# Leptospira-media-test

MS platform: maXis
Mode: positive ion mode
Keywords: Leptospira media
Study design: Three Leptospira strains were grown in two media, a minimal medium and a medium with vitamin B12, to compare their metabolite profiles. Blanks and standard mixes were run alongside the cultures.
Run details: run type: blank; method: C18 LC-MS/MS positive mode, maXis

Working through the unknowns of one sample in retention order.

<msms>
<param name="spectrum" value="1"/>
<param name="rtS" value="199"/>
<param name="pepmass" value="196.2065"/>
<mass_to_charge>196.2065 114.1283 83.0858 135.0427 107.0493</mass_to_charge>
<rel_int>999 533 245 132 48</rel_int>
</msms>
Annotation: [M+H]+ of C13H25N, probably N,N-Dicyclohexylmethylamine, CN(C1CCCCC1)C1CCCCC1. Class: Organonitrogen compounds. This scan alone may not settle the call. Estimated probability 0.82.
Chance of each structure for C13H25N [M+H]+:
N,N-Dicyclohexylmethylamine, CN(C1CCCCC1)C1CCCCC1, p=82%
N-hept-6-enylcyclohexanamine, C=CCCCCCNC1CCCCC1, p=5%
none of these, p=13%

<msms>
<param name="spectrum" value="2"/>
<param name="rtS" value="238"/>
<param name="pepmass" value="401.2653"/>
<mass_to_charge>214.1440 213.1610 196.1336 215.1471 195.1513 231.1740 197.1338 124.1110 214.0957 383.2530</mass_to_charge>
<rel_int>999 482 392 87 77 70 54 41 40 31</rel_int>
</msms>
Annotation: Assigned ions: 214.1440 C11H20NO3+, 213.1610 C11H21N2O2+, 196.1336 C11H18NO2+. Tentatively 9-[2-(8-carboxyoctanoylamino)ethylamino]-9-oxononanoic acid, O=C(O)CCCCCCCC(=O)NCCNC(=O)CCCCCCCC(=O)O (C20H36N2O6, [M+H]+). Class: Fatty Acyls. Estimated probability 0.50.
Chance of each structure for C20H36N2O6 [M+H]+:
9-[2-(8-carboxyoctanoylamino)ethylamino]-9-oxononanoic acid, O=C(O)CCCCCCCC(=O)NCCNC(=O)CCCCCCCC(=O)O, p=50%
none of these, p=50%

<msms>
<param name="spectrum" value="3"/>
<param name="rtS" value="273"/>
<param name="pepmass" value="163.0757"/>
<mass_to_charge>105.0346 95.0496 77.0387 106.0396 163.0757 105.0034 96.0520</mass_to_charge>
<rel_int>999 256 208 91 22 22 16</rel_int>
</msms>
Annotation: Ion formula C10H11O2+; adduct and structure open. This scan alone may not settle the call.

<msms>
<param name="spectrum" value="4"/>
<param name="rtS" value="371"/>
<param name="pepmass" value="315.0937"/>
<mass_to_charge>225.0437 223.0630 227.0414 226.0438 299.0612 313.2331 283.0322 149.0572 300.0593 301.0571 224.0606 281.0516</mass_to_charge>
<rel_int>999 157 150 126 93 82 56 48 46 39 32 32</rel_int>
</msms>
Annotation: Likely siloxane background ion. Estimated probability 0.95.

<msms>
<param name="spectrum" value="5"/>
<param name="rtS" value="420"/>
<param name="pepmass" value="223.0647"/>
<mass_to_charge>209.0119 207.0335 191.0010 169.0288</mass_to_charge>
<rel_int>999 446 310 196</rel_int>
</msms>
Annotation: Likely metal adduct ion. Estimated probability 0.67.
